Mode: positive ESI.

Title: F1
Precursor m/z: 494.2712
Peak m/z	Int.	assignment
494.2714	999	C24H41NNaO8+ (precursor)
418.2581	140	C24H36NO5+ (H5NaO3 lost)
390.2610	89	C21H37NNaO4+
462.2466	44
Interpretation: Ion C24H41NNaO8+, likely [M+Na]+ of C24H41NO8; structure open. (p = 0.74). RT 9.3 min.

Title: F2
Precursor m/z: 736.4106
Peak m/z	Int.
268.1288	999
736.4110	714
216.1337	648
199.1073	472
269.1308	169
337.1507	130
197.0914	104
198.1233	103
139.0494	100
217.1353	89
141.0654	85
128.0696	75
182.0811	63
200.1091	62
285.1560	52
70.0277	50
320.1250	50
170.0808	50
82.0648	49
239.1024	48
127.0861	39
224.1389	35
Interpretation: Small ions: 141.0654 C6H9N2O2+, 139.0494 C6H7N2O2+, 128.0696 C6H10NO2+. No confident formula. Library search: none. RT 9.4 min.

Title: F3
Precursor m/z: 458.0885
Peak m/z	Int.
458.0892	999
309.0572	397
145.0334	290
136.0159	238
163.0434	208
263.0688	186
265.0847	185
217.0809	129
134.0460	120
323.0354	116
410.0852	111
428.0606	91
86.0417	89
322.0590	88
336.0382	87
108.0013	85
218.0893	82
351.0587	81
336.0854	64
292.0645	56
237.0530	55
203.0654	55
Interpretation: Precursor loses CH4S to 410.0852. Small ions: 134.0460 C5H4N5+. No confident formula. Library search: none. RT 8.9 min.

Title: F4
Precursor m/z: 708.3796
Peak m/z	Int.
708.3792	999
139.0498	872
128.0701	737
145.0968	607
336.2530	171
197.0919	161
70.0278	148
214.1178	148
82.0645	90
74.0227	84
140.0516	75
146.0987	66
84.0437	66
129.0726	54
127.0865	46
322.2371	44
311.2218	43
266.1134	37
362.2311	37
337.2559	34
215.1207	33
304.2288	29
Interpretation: Small ions: 145.0968 C6H13N2O2+, 139.0498 C6H7N2O2+, 128.0701 C6H10NO2+, 127.0865 C6H11N2O+, 84.0437 C4H6NO+, 82.0645 C5H8N+. No confident formula. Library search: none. RT 9.2 min.

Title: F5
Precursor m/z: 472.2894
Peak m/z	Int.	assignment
382.2954	999
472.2904	822	C24H42NO8+ (precursor)
90.0545	719	C3H8NO2+
95.0850	267	C7H11+
383.2986	203
350.2687	195
81.0693	180	C6H9+
109.1007	158	C8H13+
454.2804	137
107.0850	135	C8H11+
93.0697	118	C7H9+
91.0536	112	C7H7+
121.1009	111	C9H13+
337.2386	99
135.1163	96	C10H15+
87.0434	90	C4H7O2+
104.0704	85	C4H10NO2+
105.0695	72	C8H9+
131.0851	70	C10H11+
287.2016	69
72.0434	69	C3H6NO+
422.2526	64	C23H36NO6+ (CH6O2 lost)
Interpretation: Ion C24H42NO8+, likely [M+H]+ of C24H41NO8; structure open. Likely class: Carboxylic acids and derivatives. (p = 0.85). RT 9.3 min.

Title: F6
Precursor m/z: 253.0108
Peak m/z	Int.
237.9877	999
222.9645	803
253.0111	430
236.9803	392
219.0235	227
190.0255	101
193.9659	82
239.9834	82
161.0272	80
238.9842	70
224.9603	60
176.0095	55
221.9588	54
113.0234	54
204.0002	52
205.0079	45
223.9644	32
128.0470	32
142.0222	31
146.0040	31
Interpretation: Precursor loses H2S to 219.0235. Small ions: 113.0234 C5H5O3+. Candidate ion formulas, none certain: C9H14ClO2S2+, score 0.12. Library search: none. RT 9.1 min.

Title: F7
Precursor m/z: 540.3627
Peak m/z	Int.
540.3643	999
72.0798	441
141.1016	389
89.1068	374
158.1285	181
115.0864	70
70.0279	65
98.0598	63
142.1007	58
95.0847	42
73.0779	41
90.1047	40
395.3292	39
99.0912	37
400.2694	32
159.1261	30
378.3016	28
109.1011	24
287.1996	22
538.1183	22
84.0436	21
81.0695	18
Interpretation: Small ions: 158.1285 C7H16N3O+, 141.1016 C7H13N2O+, 115.0864 C5H11N2O+, 109.1011 C8H13+, 99.0912 C5H11N2+, 98.0598 C5H8NO+, 95.0847 C7H11+, 89.1068 C4H13N2+, 70.0279 C3H4NO+. No confident formula. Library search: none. RT 9.0 min.

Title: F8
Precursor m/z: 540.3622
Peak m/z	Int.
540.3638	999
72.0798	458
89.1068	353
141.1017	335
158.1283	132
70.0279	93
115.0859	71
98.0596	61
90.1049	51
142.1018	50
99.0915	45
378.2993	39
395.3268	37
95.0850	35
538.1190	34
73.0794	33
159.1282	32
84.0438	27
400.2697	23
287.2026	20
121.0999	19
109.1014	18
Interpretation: Small ions: 158.1283 C7H16N3O+, 141.1017 C7H13N2O+, 115.0859 C5H11N2O+, 99.0915 C5H11N2+, 98.0596 C5H8NO+, 95.0850 C7H11+, 89.1068 C4H13N2+, 84.0438 C4H6NO+. No confident formula. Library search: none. RT 8.9 min.

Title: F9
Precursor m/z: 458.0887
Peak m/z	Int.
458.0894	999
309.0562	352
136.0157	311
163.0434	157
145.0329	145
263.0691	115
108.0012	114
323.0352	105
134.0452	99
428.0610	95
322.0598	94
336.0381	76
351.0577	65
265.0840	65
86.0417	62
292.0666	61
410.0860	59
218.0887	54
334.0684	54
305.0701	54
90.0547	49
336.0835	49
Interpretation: Precursor loses CH4S to 410.0860. Small ions: 134.0452 C5H4N5+, 90.0547 C3H8NO2+. No confident formula. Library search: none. RT 9.0 min.

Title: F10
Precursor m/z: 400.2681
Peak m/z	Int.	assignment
90.0543	999	C3H8NO2+
400.2687	854	C21H38NO6+ (precursor)
354.2642	430
95.0849	412	C7H11+
81.0693	328	C6H9+
336.2520	204	C20H34NO3+ (CH2O2 + H2O lost)
91.0524	203
109.1010	193	C8H13+
355.2646	156
121.1001	152	C9H13+
265.2148	135	C17H29O2+
93.0691	102	C7H9+
72.0434	98	C3H6NO+
67.0538	97	C5H7+
382.2589	91
147.1161	90	C11H15+
133.1003	80	C10H13+
107.0853	75	C8H11+
123.1160	74	C9H15+
135.1160	73	C10H15+
83.0848	70	C6H11+
79.0531	66	C6H7+
Interpretation: Ion C21H38NO6+, likely [M+H]+ of C21H37NO6; structure open. (p = 0.82). RT 9.2 min.

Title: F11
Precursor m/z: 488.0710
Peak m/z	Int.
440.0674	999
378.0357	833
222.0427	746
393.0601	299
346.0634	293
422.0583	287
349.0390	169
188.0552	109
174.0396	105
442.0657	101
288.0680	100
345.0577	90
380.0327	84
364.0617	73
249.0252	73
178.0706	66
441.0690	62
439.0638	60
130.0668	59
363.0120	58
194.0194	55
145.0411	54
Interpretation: Precursor loses CH2O2 to 442.0657, CH4S to 440.0674. No confident formula. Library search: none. RT 9.4 min.

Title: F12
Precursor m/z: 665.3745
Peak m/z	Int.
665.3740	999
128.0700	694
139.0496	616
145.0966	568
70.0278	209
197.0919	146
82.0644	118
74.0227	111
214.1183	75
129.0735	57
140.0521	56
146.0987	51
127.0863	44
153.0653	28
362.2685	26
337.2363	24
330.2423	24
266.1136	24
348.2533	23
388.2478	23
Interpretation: Small ions: 145.0966 C6H13N2O2+, 139.0496 C6H7N2O2+, 128.0700 C6H10NO2+, 127.0863 C6H11N2O+, 82.0644 C5H8N+. No confident formula. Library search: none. RT 9.1 min.

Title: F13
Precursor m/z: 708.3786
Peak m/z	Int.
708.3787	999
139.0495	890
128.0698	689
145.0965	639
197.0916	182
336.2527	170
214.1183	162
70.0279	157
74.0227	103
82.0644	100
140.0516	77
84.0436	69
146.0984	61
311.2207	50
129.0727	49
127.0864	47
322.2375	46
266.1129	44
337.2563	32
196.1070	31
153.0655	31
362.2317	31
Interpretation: Small ions: 145.0965 C6H13N2O2+, 139.0495 C6H7N2O2+, 128.0698 C6H10NO2+, 127.0864 C6H11N2O+, 84.0436 C4H6NO+, 82.0644 C5H8N+. No confident formula. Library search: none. RT 9.2 min.

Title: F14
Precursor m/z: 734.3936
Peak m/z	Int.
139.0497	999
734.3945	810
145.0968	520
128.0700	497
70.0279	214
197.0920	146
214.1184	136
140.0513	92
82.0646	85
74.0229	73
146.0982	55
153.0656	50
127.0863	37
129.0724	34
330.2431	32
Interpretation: Small ions: 145.0968 C6H13N2O2+, 139.0497 C6H7N2O2+, 128.0700 C6H10NO2+, 82.0646 C5H8N+, 74.0229 C2H4NO2+. No confident formula. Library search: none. RT 9.2 min.

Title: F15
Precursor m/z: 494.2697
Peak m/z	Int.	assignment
494.2721	999	C24H41NNaO8+ (precursor)
418.2555	139	C22H37NNaO5+ (C2H4O3 lost)
390.2584	72
419.2566	48
Interpretation: Ion C24H41NNaO8+, likely [M+Na]+ of C24H41NO8; structure open. (p = 0.74). RT 9.3 min.

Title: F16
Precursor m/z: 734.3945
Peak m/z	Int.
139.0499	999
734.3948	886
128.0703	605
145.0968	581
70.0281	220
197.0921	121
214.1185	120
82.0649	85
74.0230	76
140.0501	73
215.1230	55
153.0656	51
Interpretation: Small ions: 153.0656 C7H9N2O2+, 145.0968 C6H13N2O2+, 139.0499 C6H7N2O2+, 128.0703 C6H10NO2+, 82.0649 C5H8N+, 74.0230 C2H4NO2+, 70.0281 C3H4NO+. No confident formula. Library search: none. RT 9.3 min.

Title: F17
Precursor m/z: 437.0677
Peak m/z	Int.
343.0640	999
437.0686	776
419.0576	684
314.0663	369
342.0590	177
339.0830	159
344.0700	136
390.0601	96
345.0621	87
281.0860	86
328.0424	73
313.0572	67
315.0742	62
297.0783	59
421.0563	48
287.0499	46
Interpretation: Precursor loses H2O to 419.0576. No confident formula. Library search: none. RT 8.9 min.

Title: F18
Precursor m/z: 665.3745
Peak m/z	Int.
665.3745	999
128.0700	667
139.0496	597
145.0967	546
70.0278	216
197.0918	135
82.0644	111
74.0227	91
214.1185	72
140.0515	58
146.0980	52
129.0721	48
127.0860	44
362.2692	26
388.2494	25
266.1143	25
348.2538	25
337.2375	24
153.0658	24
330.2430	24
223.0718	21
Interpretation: Small ions: 145.0967 C6H13N2O2+, 139.0496 C6H7N2O2+, 128.0700 C6H10NO2+, 127.0860 C6H11N2O+, 82.0644 C5H8N+. No confident formula. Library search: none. RT 9.1 min.

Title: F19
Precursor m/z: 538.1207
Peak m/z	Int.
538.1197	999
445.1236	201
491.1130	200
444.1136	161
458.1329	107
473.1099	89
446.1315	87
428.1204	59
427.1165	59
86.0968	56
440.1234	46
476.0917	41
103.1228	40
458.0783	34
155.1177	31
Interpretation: Small ions: 155.1177 C8H15N2O+, 103.1228 C5H15N2+. No confident formula. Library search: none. RT 8.9 min.

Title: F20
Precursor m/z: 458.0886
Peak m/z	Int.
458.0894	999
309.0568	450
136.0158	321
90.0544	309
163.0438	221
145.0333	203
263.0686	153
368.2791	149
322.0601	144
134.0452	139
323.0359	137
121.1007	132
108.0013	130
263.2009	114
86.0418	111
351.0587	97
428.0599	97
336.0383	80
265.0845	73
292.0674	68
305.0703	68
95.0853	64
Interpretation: Small ions: 134.0452 C5H4N5+, 121.1007 C9H13+, 95.0853 C7H11+, 90.0544 C3H8NO2+. No confident formula. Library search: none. RT 9.0 min.

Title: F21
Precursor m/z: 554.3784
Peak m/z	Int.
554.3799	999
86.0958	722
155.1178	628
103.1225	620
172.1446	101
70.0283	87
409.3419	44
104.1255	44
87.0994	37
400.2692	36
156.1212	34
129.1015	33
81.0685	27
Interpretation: Small ions: 103.1225 C5H15N2+, 86.0958 C5H12N+, 70.0283 C3H4NO+. Possible markers: 86.0958 (leucine or isoleucine immonium). No confident formula. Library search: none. RT 9.2 min.

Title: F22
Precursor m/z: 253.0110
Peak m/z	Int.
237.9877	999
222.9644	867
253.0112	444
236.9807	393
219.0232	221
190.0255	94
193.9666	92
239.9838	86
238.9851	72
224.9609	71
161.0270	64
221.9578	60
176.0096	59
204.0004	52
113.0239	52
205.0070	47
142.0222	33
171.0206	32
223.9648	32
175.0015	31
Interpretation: Precursor loses H2S to 219.0232. Candidate ion formulas, none certain: C6H9N2O7S+, score 0.10. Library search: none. RT 9.1 min.

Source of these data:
Organism or sample type: Burkholderia cenocepacia
MS platform: impact II
Preparation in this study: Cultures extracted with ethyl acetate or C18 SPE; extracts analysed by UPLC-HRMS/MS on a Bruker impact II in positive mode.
Sample metadata: strain: J2315; extract: C18 SPE; medium: M9 minimal medium; method: positive mode, impact II; genotype: wild type
Study: 04142022 B.cenocepacia pigment specific metabolism
Tags: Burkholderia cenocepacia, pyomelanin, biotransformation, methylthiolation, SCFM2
